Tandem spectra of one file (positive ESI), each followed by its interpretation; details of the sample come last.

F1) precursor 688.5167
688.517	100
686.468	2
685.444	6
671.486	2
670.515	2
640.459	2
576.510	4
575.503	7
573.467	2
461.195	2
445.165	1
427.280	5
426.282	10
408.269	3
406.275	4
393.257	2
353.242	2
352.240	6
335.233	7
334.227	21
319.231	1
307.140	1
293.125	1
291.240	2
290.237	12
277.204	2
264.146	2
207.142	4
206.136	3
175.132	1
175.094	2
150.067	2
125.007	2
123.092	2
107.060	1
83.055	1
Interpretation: Fragments with one fitting formula: 123.092 C7H11N2+, 107.060 C6H7N2+. RT 6.7 min.

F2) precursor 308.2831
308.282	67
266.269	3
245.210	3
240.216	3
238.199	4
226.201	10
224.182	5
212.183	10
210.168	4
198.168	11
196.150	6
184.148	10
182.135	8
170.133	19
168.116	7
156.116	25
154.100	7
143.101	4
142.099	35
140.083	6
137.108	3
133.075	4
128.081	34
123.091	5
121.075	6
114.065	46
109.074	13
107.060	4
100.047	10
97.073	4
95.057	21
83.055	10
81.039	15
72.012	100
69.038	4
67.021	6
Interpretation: Unassigned. RT 6.2 min.

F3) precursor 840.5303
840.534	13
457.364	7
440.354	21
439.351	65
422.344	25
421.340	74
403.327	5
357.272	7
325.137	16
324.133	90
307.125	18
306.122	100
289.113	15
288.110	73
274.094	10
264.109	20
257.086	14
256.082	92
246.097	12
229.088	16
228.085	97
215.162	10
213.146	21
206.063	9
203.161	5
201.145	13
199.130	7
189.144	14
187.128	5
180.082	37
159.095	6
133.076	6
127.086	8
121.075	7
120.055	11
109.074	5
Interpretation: Fragments with one fitting formula: 133.076 C8H9N2+, 121.075 C7H9N2+. RT 5.3 min.

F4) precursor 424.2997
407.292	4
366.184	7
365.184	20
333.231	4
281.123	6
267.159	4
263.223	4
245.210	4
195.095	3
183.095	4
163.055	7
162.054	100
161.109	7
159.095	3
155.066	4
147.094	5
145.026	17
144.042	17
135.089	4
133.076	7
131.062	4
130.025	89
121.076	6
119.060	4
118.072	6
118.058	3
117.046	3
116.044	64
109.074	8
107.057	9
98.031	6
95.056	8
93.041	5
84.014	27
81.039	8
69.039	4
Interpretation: Fragments with one fitting formula: 133.076 C8H9N2+, 121.076 C7H9N2+. RT 5.7 min.

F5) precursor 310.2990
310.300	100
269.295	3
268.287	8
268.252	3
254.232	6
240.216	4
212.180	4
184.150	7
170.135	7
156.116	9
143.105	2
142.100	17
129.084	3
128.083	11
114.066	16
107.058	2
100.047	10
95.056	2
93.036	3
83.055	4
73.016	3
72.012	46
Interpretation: Losses from the precursor: C2H2O to 268.287. RT 6.5 min.

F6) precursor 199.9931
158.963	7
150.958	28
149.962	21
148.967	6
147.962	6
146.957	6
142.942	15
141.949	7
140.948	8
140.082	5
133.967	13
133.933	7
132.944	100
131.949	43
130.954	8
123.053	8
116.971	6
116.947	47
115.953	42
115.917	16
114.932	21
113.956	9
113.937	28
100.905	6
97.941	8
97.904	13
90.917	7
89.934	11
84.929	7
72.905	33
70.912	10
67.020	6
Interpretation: Reads as inorganic or metal-containing ion. RT 9.6 min.

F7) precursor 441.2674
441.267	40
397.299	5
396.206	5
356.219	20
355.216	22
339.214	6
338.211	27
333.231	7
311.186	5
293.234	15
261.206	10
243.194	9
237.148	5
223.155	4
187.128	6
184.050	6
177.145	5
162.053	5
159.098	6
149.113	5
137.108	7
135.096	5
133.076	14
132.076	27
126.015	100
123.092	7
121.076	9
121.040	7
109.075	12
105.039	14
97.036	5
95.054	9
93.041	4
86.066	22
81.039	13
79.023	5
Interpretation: Fragments with one fitting formula: 137.108 C8H13N2+, 133.076 C8H9N2+, 123.092 C7H11N2+, 121.076 C7H9N2+. RT 5.6 min.

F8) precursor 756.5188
655.491	7
654.483	7	C37H69NO6P+
614.483	10
613.484	28	C39H65O5+
601.518	4
600.507	10
599.503	36	C39H67O4+
598.491	46
597.487	100
576.504	4
575.502	14	C37H67O4+
337.265	8
335.248	5
317.237	8
306.264	3
304.251	4
277.202	10	C14H29O5+
263.224	7
261.206	7	C14H29O4+
245.212	3
243.195	4	C14H27O3+
184.053	30
179.122	8
175.128	3
149.109	4
135.092	3
133.076	3
109.074	3
95.056	8
93.041	3
81.040	4
Interpretation: Best ion formula, uncertain: C41H75NO9P+. Another ion of the same compound would help confirm this. RT 6.4 min.

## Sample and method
Species: Clitocybe dilatata
Acquired on: impact HD
Sample: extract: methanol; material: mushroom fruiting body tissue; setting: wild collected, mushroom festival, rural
Study: Mount Pisgah Mushrooms 2019 Samples
Keywords: Mushrooms, Mount Pisgah
Repository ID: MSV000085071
